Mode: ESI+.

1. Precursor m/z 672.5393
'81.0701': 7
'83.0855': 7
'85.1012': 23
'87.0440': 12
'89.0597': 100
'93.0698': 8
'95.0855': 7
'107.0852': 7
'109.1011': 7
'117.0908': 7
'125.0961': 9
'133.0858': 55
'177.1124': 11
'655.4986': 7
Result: Ranked ion formulas (unconfirmed): C38H74NO8+ 0.83. The first would be C38H73NO8 as [M+H]+. Under C38H74NO8+: main product ions: 87.0440 C4H7O2+, 85.1012 C6H13+. Observed at 6.7 min.

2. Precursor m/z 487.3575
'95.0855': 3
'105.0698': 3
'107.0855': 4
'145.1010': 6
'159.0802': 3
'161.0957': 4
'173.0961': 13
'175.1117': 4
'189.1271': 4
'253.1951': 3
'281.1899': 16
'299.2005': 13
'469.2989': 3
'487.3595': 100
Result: Ranked ion formulas (unconfirmed): C34H47O2+ 0.80. Under C34H47O2+: assigned ions: 299.2005 C20H27O2+, 281.1899 C20H25O+, 175.1117 C12H15O+, 173.0961 C12H13O+, 145.1010 C11H13+, 107.0855 C8H11+. Observed at 6.7 min.

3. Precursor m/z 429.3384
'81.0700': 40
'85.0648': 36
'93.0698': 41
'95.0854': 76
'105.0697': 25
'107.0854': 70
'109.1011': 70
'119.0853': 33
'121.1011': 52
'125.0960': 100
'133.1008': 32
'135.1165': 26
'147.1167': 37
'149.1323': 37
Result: Small ions: 109.1011 C8H13+, 107.0854 C8H11+, 95.0854 C7H11+, 93.0698 C7H9+, 81.0700 C6H9+. Ranked ion formulas (unconfirmed): C25H49O3S+ 0.33. Observed at 6.9 min.

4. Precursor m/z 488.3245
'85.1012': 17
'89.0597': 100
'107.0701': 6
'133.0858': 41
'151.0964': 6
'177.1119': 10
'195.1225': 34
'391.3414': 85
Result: Assigned ions: 391.3414 C22H47O5+, 89.0597 C4H9O2+. [M+NH4]+ of C22H46O8S; probably CCCCCCCCCCCCCCOCCOCCOCCOCCOS(=O)(=O)O or a near isomer. Estimated probability 0.74. Observed at 6.8 min.
Structure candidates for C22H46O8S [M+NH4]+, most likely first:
  CCCCCCCCCCCCCCOCCOCCOCCOCCOS(=O)(=O)O 0.74
  not listed 0.26

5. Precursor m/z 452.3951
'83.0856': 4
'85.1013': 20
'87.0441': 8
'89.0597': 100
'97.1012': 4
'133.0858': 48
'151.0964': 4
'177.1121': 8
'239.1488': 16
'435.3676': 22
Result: Mass differences fit NH3 to 435.3676. [M+NH4]+ of C24H50O6; probably CCCCCCCCCCCCCCOCCOCCOCCOCCOCCO or a near isomer. Likely class: Organooxygen compounds. Estimated probability 0.73. Observed at 6.9 min.
Structure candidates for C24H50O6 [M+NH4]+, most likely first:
  CCCCCCCCCCCCCCOCCOCCOCCOCCOCCO 0.73
  not listed 0.27

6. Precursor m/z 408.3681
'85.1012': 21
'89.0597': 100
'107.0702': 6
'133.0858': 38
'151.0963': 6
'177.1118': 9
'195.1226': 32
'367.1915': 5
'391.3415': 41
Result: Mass differences fit NH3 to 391.3415. Tentatively 2-[2-[2-(2-tetradecoxyethoxy)ethoxy]ethoxy]ethanol, CCCCCCCCCCCCCCOCCOCCOCCOCCO or a related isomer (C22H46O5, [M+NH4]+). Likely class: Organooxygen compounds. Estimated probability 0.69. Observed at 6.8 min.
Structure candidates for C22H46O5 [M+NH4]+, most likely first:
  2-[2-[2-(2-tetradecoxyethoxy)ethoxy]ethoxy]ethanol, CCCCCCCCCCCCCCOCCOCCOCCOCCO 0.69
  not listed 0.31

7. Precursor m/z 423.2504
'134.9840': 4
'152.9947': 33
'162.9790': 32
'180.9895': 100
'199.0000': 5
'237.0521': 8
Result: Fragments: 237.0521 C8H14O6P+, 199.0000 C4H8O7P+, 180.9895 C4H6O6P+, 162.9790 C4H4O5P+, 152.9947 C3H6O5P+, 134.9840 C3H4O4P+. Tentatively dibutyl 2-dibutoxyphosphorylbutanedioate, CCCCOC(=O)CC(C(=O)OCCCC)P(=O)(OCCCC)OCCCC (C20H39O7P, [M+H]+). Estimated probability 0.64. Observed at 6.7 min.
Structure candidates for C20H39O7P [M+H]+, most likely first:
  dibutyl 2-dibutoxyphosphorylbutanedioate, CCCCOC(=O)CC(C(=O)OCCCC)P(=O)(OCCCC)OCCCC 0.64
  not listed 0.36

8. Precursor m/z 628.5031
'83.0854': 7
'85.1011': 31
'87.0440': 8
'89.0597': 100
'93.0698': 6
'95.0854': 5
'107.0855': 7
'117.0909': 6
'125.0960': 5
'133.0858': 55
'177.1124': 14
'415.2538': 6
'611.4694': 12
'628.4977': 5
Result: Small ions: 133.0858 C6H13O3+, 89.0597 C4H9O2+, 87.0440 C4H7O2+, 85.1011 C6H13+, 83.0854 C6H11+. Commonly read as 133.0858 (polyethylene glycol unit), 89.0597 (polyethylene glycol unit), though other structures fit. Observed at 6.8 min.

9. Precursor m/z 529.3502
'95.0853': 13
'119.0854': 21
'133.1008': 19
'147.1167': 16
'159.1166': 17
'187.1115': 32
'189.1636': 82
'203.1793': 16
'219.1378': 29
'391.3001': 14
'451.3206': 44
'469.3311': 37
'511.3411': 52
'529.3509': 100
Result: Mass differences fit H2O to 511.3411. Best ion formula, uncertain: C30H50NaO6+. A better scan would help confirm this. Estimated probability 0.83. Observed at 6.9 min.

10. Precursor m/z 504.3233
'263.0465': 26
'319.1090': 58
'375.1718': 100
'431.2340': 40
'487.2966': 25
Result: Mass differences fit NH3 to 487.2966. Assigned ions: 375.1718 C21H28O4P+, 319.1090 C17H20O4P+. Tentatively CC(C)(C)c1cc2c(c(C(C)(C)C)c1)OP(=O)(O)Oc1c(cc(C(C)(C)C)cc1C(C)(C)C)C2 (C29H43O4P, [M+NH4]+). Estimated probability 0.63. Observed at 6.9 min.
Structure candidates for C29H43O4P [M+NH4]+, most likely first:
  CC(C)(C)c1cc2c(c(C(C)(C)C)c1)OP(=O)(O)Oc1c(cc(C(C)(C)C)cc1C(C)(C)C)C2 0.63
  not listed 0.37

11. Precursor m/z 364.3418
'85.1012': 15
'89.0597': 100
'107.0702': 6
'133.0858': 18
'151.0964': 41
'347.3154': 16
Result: Mass differences fit NH3 to 347.3154. Assigned ions: 347.3154 C20H43O4+, 151.0964 C6H15O4+. Tentatively 2-[2-(2-tetradecoxyethoxy)ethoxy]ethanol, CCCCCCCCCCCCCCOCCOCCOCCO or a related isomer (C20H42O4, [M+NH4]+). Likely class: Organooxygen compounds. Estimated probability 0.61. Observed at 6.8 min.
Structure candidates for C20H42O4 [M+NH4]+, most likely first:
  2-[2-(2-tetradecoxyethoxy)ethoxy]ethanol, CCCCCCCCCCCCCCOCCOCCOCCO 0.61
  not listed 0.39

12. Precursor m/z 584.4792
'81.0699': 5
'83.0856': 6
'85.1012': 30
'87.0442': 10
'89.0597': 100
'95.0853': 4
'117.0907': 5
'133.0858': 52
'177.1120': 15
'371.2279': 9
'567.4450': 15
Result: Small ions: 133.0858 C6H13O3+, 89.0597 C4H9O2+, 87.0442 C4H7O2+, 85.1012 C6H13+, 83.0856 C6H11+. Commonly read as 133.0858 (polyethylene glycol unit), 89.0597 (polyethylene glycol unit), though other structures fit. Observed at 6.8 min.

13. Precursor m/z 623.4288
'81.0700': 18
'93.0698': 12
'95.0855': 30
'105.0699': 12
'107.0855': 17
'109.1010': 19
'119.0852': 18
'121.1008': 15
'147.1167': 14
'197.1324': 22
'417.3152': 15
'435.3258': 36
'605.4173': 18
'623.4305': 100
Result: Mass differences fit H2O to 605.4173. Peaks explained: 435.3258 C30H43O2+, 197.1324 C15H17+, 95.0855 C7H11+. Best ion formula, uncertain: C39H59O6+. Estimated probability 0.58. Observed at 6.9 min.

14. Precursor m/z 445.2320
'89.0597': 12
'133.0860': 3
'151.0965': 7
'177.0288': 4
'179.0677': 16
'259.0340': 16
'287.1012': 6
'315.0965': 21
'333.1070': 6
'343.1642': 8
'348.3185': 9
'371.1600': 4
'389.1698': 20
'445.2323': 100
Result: Mass differences fit C4H8 to 389.1698. Fragment formulas: 389.1698 C16H31NaO7P+, 343.1642 C15H29NaO5P+, 315.0965 C12H21NaO6P+, 259.0340 C8H13NaO6P+, 179.0677 C8H12NaO3+, 89.0597 C4H9O2+. Tentatively dibutyl 2-dibutoxyphosphorylbutanedioate, CCCCOC(=O)CC(C(=O)OCCCC)P(=O)(OCCCC)OCCCC (C20H39O7P, [M+Na]+). Likely class: Organic phosphonic acids and derivatives. Estimated probability 0.51. Observed at 6.7 min.
Structure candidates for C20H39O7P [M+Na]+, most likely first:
  dibutyl 2-dibutoxyphosphorylbutanedioate, CCCCOC(=O)CC(C(=O)OCCCC)P(=O)(OCCCC)OCCCC 0.51
  CC(C)COC(=O)CC(C(=O)OCC(C)C)P(=O)(OCC(C)C)OCC(C)C (in silico) 0.06
  not listed 0.43

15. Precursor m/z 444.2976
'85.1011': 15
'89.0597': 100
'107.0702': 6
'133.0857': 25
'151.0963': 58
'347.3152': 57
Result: Fragments: 347.3152 C20H43O4+, 151.0963 C6H15O4+, 133.0857 C6H13O3+, 107.0702 C4H11O3+, 89.0597 C4H9O2+, 85.1011 C6H13+. [M+NH4]+ of C20H42O7S; probably 2-[2-(2-tetradecoxyethoxy)ethoxy]ethyl hydrogen sulfate, CCCCCCCCCCCCCCOCCOCCOCCOS(=O)(=O)O or a near isomer. Likely class: Organic sulfuric acids and derivatives. Estimated probability 0.72. Observed at 6.8 min.
Structure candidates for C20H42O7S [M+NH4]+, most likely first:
  2-[2-(2-tetradecoxyethoxy)ethoxy]ethyl hydrogen sulfate, CCCCCCCCCCCCCCOCCOCCOCCOS(=O)(=O)O 0.72
  not listed 0.28

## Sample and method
Source given for the study: Homo sapiens
MS platform: Q Exactive
Setting: house
Material: surface swab
Extract: ethanol
Dataset: Homechem LCMS data
MassIVE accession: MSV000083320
